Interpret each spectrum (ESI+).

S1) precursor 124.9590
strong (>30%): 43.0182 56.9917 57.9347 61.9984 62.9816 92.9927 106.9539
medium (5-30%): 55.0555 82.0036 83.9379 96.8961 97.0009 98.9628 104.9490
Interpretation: Not annotated. It comes off at 18.9 min.

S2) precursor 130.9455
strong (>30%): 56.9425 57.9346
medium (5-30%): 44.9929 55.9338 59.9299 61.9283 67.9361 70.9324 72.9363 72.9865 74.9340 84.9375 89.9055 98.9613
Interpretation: Reads as inorganic or metal-containing ion. Confidence 0.80. It comes off at 18.9 min.

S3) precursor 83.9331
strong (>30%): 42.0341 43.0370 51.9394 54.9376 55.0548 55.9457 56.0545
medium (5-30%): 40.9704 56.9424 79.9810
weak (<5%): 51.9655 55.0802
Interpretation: Unassigned. It comes off at 18.9 min.

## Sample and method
Organism or sample type: Homo sapiens
MS platform: 6545 Q-TOF LC/MS
Dose: 5 uL injection
Method: reversed-phase LC
Data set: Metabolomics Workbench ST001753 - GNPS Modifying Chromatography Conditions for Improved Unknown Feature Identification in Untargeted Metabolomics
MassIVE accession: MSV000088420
